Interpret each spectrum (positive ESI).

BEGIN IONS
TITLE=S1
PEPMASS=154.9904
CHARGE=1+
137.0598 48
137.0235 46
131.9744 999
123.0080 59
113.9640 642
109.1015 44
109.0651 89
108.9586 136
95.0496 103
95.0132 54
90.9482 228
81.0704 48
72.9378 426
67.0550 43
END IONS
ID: Likely inorganic or metal-containing ion. (p = 0.80). Elutes at 134 s.

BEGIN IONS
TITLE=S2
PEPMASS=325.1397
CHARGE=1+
325.1404 999 C15H21N2O6+ precursor
308.1137 71 C15H18NO6+ (NH3 lost)
307.1674 34
307.1299 268 C15H19N2O5+ (H2O lost)
307.0897 101
293.1132 112 C14H17N2O5+ (CH4O lost)
289.1174 68
283.0740 36
280.1187 38 C14H18NO5+ (CH3NO lost)
279.1343 77 C14H19N2O4+ (CH2O2 lost)
279.0959 56
275.1040 44 C14H15N2O4+ (CH6O2 lost)
265.1186 50 C13H17N2O4+ (C2H4O2 lost)
263.1387 44
262.1076 45 C14H16NO4+ (CH5NO2 lost)
261.1247 41 C14H17N2O3+ (CH2O2 + H2O lost)
247.1070 33
234.1127 34 C13H16NO3+ (C2H5NO3 lost)
220.0970 32 C12H14NO3+ (C3H7NO3 lost)
178.0863 43 C10H12NO2+ (C5H9NO4 lost)
173.0964 32 C12H13O+ (C3H8N2O5 lost)
164.0711 62 C9H10NO2+ (C6H11NO4 lost)
152.0709 35 C8H10NO2+ (C7H11NO4 lost)
126.0552 33 C6H8NO2+ (C9H13NO4 lost)
124.0759 33 C7H10NO+
123.0798 47
122.0716 33
70.0658 34 C4H8N+
END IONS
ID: Likely formula C15H20N2O6 ([M+H]+, ion C15H21N2O6+). This scan alone may not settle the call. (p = 0.78). Elutes at 134 s.

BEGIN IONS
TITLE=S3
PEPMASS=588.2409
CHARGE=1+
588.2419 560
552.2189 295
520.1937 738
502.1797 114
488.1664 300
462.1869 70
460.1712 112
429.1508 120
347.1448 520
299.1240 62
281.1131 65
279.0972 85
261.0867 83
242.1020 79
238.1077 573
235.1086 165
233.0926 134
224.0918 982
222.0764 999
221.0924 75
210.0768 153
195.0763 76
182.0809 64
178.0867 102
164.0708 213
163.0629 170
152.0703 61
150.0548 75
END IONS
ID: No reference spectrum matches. No confident formula. Elutes at 135 s.

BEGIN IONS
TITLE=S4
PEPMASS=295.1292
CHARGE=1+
295.1287 999 C14H19N2O5+ precursor
278.1010 52
277.1536 38
277.1178 234
277.0809 33
263.1030 222 C13H15N2O4+ (CH4O lost)
251.1388 47 C13H19N2O3+ (CO2 lost)
250.1064 41
249.1261 53
245.0927 47 C13H13N2O3+ (CH6O2 lost)
235.1074 63
234.1133 30 C13H16NO3+ (CH3NO2 lost)
233.1287 82 C13H17N2O2+ (CH2O3 lost)
232.0967 23 C13H14NO3+ (CH5NO2 lost)
217.0968 48
206.1176 27 C12H16NO2+ (C2H3NO3 lost)
189.0894 30
175.0743 25
159.0807 23 C11H11O+ (C3H8N2O4 lost)
150.0917 58 C9H12NO+ (C5H7NO4 lost)
124.0758 22 C7H10NO+ (C7H9NO4 lost)
110.0606 24 C6H8NO+ (C8H11NO4 lost)
86.0970 27 C5H12N+
84.0814 32 C5H10N+
84.0450 26 C4H6NO+
83.0495 23 C5H7O+
72.0814 31 C4H10N+
70.0656 26 C4H8N+
END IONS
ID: Likely formula C14H18N2O5 ([M+H]+, ion C14H19N2O5+). (p = 0.74). Elutes at 139 s.

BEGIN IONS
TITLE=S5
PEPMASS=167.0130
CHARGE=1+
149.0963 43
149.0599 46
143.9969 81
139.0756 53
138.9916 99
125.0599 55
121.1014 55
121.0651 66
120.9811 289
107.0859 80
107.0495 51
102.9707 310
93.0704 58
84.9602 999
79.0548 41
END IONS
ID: Reads as calcium adduct ion (CaC5H7N2O2+). (p = 0.61). Elutes at 140 s.

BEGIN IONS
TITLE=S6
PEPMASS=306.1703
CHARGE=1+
306.1703 999 C17H24NO4+ precursor
289.1190 10
288.1646 12
288.1274 14
288.0923 8
274.1445 170 C16H20NO3+ (CH4O lost)
261.1238 10
260.0938 9
256.1347 29 C16H18NO2+ (CH6O2 lost)
228.1385 29 C15H18NO+ (C2H6O3 lost)
214.0878 11
191.0705 13 C11H11O3+ (C6H13NO lost)
139.0391 9 C7H7O3+ (C10H17NO lost)
130.0865 20 C6H12NO2+ (C11H12O2 lost)
121.0286 8 C7H5O2+ (C10H19NO2 lost)
119.0859 15 C9H11+ (C8H13NO4 lost)
116.0710 12 C5H10NO2+ (C12H14O2 lost)
99.0445 10 C5H7O2+
96.0813 181 C6H10N+
88.0762 14 C4H10NO+
85.0290 8 C4H5O2+
84.0814 13 C5H10N+
84.0449 12 C4H6NO+
83.0735 17
74.0606 10 C3H8NO+
72.0815 8 C4H10N+
70.0659 10 C4H8N+
60.0452 8 C2H6NO+
END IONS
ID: Likely formula C17H23NO4 ([M+H]+, ion C17H24NO4+). (p = 0.77). Elutes at 142 s.
Candidates for C17H23NO4 [M+H]+, with the chance of each: COC1CC=C2CCN3CCCC4(O)COC(=O)C=C4C23C1 (0.18); something else (0.82)

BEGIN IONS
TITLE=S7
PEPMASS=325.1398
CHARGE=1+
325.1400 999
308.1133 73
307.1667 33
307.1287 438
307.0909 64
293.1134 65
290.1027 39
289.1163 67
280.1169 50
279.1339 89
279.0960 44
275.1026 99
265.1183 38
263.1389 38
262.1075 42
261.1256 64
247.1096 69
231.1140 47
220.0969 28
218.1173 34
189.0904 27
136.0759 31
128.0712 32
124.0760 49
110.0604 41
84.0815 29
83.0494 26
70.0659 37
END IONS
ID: Likely formula C15H20N2O6 ([M+H]+, ion C15H21N2O6+). Elutes at 143 s.

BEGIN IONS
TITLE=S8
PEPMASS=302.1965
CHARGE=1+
302.1958 366 C15H28NO5+ precursor
285.1922 155
243.1707 66
242.1867 41
128.1076 41 C7H14NO+ (C8H14O4 lost)
123.1172 289 C9H15+ (C6H13NO5 lost)
112.0873 84
102.0918 999 C5H12NO+
86.0970 94 C5H12N+
84.0815 47 C5H10N+
81.0705 63 C6H9+
70.0658 410 C4H8N+
62.0608 68 C2H8NO+
60.0564 90
END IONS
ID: Tentatively CC1(C)CC(OC(=O)CCC(=O)O)CC(C)(C)N1CCO (C15H27NO5, [M+H]+). This scan alone may not settle the call. (p = 0.60). Elutes at 144 s.
Candidates for C15H27NO5 [M+H]+, with the chance of each: CC1(C)CC(OC(=O)CCC(=O)O)CC(C)(C)N1CCO (0.60); something else (0.40)

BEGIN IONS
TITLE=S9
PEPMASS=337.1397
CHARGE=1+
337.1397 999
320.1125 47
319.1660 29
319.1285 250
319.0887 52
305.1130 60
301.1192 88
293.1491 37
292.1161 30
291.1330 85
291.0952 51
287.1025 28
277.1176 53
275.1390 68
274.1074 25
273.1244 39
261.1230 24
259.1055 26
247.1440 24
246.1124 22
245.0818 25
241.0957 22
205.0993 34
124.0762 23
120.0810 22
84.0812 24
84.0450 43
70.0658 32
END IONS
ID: Composition C16H21N2O6+; not identified further. Elutes at 147 s.

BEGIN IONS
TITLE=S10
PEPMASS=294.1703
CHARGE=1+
294.1704 999 C16H24NO4+ precursor
277.1537 15
277.1185 33
276.1608 36 C16H22NO3+ (H2O lost)
276.1288 54
276.0873 30
249.1240 20
248.0904 21
234.1102 18
232.0975 14 C13H14NO3+ (C3H10O lost)
231.1147 16
220.1330 21 C13H18NO2+ (C3H6O2 lost)
220.0965 19
216.1024 14 C13H14NO2+ (C3H10O2 lost)
180.1016 17 C10H14NO2+ (C6H10O2 lost)
180.0679 14
172.0605 21 C7H10NO4+ (C9H14 lost)
166.0866 28 C9H12NO2+ (C7H12O2 lost)
146.0811 17 C6H12NO3+ (C10H12O lost)
126.0552 19 C6H8NO2+ (C10H16O2 lost)
120.0811 51 C8H10N+ (C8H14O4 lost)
115.0868 35
86.0970 35 C5H12N+
84.0814 21 C5H10N+
84.0449 29 C4H6NO+
83.0610 19
72.0814 27 C4H10N+
70.0659 68 C4H8N+
END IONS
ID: Ion formula probably C16H24NO4+. (p = 0.79). Elutes at 152 s.

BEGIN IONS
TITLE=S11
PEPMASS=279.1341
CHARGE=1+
279.1346 999 C14H19N2O4+ precursor
262.1075 23 C14H16NO4+ (NH3 lost)
261.1228 141
261.0863 35
247.1081 70 C13H15N2O3+ (CH4O lost)
235.1442 42 C13H19N2O2+ (CO2 lost)
234.1117 26
233.1315 38
233.0927 16 C12H13N2O3+ (C2H6O lost)
229.0982 16 C13H13N2O2+ (CH6O2 lost)
219.1128 27 C12H15N2O2+ (C2H4O2 lost)
216.1019 14 C13H14NO2+ (CH5NO2 lost)
215.1383 17
203.1190 23 C12H15N2O+ (C2H4O3 lost)
173.0958 17 C12H13O+ (C2H6N2O3 lost)
163.0750 15 C10H11O2+ (C4H8N2O2 lost)
159.0804 14 C11H11O+ (C3H8N2O3 lost)
149.0233 14 C8H5O3+ (C6H14N2O lost)
145.1011 15 C11H13+ (C3H6N2O4 lost)
138.0549 26 C7H8NO2+ (C7H11NO2 lost)
124.0762 14 C7H10NO+ (C7H9NO3 lost)
111.0443 15 C6H7O2+ (C8H12N2O2 lost)
99.0445 23 C5H7O2+ (C9H12N2O2 lost)
86.0970 23 C5H12N+ (C9H7NO4 lost)
84.0813 17 C5H10N+ (C9H9NO4 lost)
74.0606 24 C3H8NO+
72.0814 17 C4H10N+
70.0658 23 C4H8N+
END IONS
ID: Composition C14H19N2O4+; not identified further. (p = 0.91). Elutes at 156 s.

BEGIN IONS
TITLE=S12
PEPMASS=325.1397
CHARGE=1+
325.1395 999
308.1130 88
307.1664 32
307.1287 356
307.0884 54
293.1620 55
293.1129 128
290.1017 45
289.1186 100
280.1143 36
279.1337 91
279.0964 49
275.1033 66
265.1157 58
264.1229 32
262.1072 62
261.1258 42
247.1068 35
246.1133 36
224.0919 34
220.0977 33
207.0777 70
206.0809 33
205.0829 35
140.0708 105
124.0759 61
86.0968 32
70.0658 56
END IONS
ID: Composition C15H21N2O6+; not identified further. Elutes at 162 s.

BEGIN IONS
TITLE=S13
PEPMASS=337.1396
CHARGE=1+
337.1400 999 C16H21N2O6+ precursor
320.1143 51 C16H18NO6+ (NH3 lost)
319.1665 44
319.1290 262 C16H19N2O5+ (H2O lost)
319.0904 54
305.1132 115
301.1122 30
293.1506 30 C15H21N2O4+ (CO2 lost)
291.1331 81
291.0935 38
287.1025 41
277.1181 64
275.1383 36
274.1076 27 C15H16NO4+ (CH5NO2 lost)
273.1183 40
263.1039 35 C13H15N2O4+ (C3H6O2 lost)
261.1232 34
259.1060 30 C11H17NO6+•
231.0983 31 C9H15N2O5+ (C7H6O lost)
227.1058 27
203.1064 27 C13H15O2+ (C3H6N2O4 lost)
173.0962 30 C12H13O+ (C4H8N2O5 lost)
159.0800 27 C11H11O+ (C5H10N2O5 lost)
124.0762 28 C7H10NO+
86.0970 32 C5H12N+
84.0449 45 C4H6NO+
72.0814 26 C4H10N+
70.0659 57 C4H8N+
END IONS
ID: Likely formula C16H20N2O6 ([M+H]+, ion C16H21N2O6+). (p = 0.83). Elutes at 165 s.

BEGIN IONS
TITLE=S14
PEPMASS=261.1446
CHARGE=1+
261.1449 66 C11H21N2O5+ precursor
244.1179 136 C11H18NO5+ (NH3 lost)
198.1127 84 C10H16NO3+ (CH5NO2 lost)
184.0970 106 C9H14NO3+ (C2H7NO2 lost)
170.1178 62 C9H16NO2+ (C2H5NO3 lost)
132.1021 881 C6H14NO2+ (C5H7NO3 lost)
130.0501 120 C5H8NO3+ (C6H13NO2 lost)
84.0449 295 C4H6NO+ (C7H15NO4 lost)
72.0814 999 C4H10N+ (C7H11NO5 lost)
END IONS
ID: Tentatively gamma-Glutamylleucine, CC(C)CC(NC(=O)CCC(N)C(=O)O)C(=O)O or a related isomer (C11H20N2O5, [M+H]+). Likely class: Carboxylic acids and derivatives. (p = 0.54). Elutes at 167 s.

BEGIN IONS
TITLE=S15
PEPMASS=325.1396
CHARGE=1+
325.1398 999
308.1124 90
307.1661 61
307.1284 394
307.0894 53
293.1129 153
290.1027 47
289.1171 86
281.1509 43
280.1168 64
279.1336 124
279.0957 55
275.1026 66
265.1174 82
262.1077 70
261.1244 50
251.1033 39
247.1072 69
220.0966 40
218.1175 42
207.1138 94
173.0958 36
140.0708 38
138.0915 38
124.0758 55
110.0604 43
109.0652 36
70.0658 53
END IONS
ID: Composition C15H21N2O6+; not identified further. Elutes at 167 s.

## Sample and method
Source given for the study: dissolved organic matter
MS platform: Q Exactive Plus
Preparation in this study: Solid-phase extraction (PPL) of DOM; LC-MS/MS on Q Exactive Plus, positive mode, MS2 acquisition.
Material: dissolved organic matter, PPL extract
Project: NIOZ data for DOM interlaboratory study
MassIVE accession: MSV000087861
